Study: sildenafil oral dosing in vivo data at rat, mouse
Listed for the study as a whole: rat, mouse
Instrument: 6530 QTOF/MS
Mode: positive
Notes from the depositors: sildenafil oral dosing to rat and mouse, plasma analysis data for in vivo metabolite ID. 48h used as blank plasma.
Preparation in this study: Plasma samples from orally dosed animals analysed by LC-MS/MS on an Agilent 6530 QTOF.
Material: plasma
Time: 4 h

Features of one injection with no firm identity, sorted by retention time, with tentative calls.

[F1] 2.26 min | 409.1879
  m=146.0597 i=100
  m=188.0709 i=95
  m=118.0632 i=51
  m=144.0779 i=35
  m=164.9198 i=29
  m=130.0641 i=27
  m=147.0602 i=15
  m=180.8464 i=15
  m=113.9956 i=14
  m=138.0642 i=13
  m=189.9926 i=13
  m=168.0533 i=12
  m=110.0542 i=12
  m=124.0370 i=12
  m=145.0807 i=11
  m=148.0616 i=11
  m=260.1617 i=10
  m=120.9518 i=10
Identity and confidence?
No formula scored well. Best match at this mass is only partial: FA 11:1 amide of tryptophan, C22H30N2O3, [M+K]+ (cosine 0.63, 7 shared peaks).

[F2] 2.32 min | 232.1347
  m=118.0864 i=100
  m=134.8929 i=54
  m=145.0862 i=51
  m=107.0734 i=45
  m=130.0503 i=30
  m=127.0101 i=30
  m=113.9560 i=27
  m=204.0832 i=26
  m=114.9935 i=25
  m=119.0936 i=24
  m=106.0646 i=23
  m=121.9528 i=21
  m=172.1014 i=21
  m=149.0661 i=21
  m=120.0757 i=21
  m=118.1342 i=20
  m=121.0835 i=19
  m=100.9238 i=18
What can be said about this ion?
Low-mass fragments fit 118.1342 C5H16N3+. No formula scored well. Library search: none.

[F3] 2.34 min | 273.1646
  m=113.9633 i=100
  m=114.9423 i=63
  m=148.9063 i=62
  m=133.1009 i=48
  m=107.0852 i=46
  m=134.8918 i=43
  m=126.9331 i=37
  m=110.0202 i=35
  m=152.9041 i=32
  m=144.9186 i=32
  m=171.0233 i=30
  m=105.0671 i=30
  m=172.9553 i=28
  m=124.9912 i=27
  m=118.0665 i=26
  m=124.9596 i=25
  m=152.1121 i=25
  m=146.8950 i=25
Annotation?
Low-mass fragments fit 107.0852 C8H11+. No formula scored well. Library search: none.

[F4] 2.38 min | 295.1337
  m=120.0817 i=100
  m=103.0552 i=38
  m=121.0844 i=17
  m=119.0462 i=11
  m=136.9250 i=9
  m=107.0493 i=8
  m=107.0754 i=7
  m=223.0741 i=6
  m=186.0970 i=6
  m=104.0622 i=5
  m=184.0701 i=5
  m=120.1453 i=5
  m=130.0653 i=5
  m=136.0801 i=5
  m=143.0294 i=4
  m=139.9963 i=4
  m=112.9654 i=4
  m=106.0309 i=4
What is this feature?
Low-mass fragments fit 120.0817 C8H10N+, 103.0552 C8H7+. Commonly read as 120.0817 (phenylalanine immonium), though other structures fit. No formula scored well. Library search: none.

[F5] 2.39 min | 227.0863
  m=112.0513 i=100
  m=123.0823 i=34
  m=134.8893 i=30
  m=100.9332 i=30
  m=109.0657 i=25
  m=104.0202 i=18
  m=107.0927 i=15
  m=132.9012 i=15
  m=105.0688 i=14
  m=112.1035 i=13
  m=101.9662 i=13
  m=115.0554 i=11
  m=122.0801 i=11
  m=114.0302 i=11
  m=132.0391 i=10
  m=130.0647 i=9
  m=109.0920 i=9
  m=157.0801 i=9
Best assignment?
Low-mass fragments fit 122.0801 C4H12NO3+, 109.0657 C7H9O+. No formula scored well. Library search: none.

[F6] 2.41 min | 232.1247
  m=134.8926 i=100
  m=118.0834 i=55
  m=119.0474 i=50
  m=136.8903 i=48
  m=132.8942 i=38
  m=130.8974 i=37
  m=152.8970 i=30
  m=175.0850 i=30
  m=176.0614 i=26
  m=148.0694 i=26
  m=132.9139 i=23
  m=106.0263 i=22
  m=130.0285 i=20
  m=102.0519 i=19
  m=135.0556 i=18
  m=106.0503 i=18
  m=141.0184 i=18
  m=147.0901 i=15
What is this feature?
Precursor loses C4H8 to 176.0614. No formula scored well. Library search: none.

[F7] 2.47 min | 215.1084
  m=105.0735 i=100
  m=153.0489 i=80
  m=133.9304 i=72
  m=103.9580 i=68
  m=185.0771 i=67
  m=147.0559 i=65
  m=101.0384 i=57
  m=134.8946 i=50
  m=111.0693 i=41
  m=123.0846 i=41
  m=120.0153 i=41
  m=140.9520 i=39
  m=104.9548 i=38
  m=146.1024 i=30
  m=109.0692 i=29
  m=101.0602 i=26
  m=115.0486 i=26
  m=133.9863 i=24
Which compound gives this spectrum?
Low-mass fragments fit 101.0384 C8H5+. No formula scored well. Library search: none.

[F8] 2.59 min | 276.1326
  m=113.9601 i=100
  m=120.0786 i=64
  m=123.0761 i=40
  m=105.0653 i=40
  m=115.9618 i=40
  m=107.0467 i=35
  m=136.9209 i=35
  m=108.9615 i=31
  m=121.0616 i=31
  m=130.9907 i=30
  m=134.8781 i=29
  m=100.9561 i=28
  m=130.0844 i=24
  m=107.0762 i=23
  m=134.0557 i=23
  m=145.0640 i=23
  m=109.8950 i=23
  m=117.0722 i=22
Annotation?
Low-mass fragments fit 105.0653 C3H9N2O2+. No formula scored well. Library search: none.

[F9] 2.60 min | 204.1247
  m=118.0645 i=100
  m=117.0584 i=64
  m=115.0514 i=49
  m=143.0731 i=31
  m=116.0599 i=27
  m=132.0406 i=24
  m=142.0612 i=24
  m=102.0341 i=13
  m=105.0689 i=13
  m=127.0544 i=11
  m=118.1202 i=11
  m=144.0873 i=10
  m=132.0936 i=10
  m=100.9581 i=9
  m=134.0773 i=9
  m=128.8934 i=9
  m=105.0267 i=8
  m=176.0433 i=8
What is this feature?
Ion formula probably C10H14N5+.

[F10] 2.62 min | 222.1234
  m=103.0541 i=100 (C8H7+)
  m=107.0497 i=55 (C7H7O+)
  m=119.0479 i=50
  m=118.0412 i=19
  m=135.0439 i=12 (C8H7O2+ (C3H9N3 lost))
  m=121.0857 i=12
  m=102.0492 i=11
  m=120.0692 i=9
  m=116.9809 i=9
  m=132.8987 i=9
  m=140.0598 i=8
  m=146.0997 i=8
  m=145.0825 i=6
  m=158.0949 i=6
  m=104.0515 i=6
  m=135.1009 i=5
  m=140.9474 i=5
  m=140.0828 i=5 (C6H10N3O+ (C5H6O lost))
Identity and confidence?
Ion formula probably C11H16N3O2+. Estimated probability 0.58.

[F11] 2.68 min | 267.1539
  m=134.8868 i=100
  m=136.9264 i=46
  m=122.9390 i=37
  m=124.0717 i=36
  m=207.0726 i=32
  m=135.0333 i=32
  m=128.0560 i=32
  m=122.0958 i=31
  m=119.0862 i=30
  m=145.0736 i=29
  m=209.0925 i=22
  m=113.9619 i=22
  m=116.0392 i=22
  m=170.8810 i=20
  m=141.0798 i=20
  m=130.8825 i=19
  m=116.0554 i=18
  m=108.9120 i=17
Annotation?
Low-mass fragments fit 119.0862 C9H11+. No formula scored well. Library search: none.

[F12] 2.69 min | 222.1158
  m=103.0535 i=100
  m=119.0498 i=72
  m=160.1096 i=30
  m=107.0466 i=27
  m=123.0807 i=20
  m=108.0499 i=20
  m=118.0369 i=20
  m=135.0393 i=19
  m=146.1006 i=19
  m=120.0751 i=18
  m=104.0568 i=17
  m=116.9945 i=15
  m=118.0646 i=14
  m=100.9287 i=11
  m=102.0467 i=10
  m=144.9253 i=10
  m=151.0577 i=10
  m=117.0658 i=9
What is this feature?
Tentative formulas, best first: C9H20NO3S+ (52% of fragment height). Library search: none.

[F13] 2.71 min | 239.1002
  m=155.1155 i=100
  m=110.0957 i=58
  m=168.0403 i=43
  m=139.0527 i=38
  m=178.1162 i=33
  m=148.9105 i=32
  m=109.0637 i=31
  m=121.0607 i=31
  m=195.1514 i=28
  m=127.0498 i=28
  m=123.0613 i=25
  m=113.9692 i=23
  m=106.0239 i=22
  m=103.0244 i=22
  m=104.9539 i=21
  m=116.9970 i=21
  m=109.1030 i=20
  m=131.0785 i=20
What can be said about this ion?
Low-mass fragments fit 127.0498 C5H7N2O2+. No formula scored well. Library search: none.

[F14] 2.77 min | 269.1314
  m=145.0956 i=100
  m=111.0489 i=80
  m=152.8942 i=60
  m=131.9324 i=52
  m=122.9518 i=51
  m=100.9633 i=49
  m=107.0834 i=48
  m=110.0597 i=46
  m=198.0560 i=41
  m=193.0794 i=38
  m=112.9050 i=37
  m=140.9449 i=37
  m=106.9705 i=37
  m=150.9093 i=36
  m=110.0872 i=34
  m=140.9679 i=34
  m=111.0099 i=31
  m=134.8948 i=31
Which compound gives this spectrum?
No formula scored well. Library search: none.

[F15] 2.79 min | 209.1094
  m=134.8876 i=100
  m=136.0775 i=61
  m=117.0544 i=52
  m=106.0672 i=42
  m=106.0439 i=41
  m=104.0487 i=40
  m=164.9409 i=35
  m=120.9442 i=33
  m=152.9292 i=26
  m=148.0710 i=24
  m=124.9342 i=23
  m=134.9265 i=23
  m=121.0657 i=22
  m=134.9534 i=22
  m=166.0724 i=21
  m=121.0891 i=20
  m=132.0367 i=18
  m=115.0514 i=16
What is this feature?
No formula scored well. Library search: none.
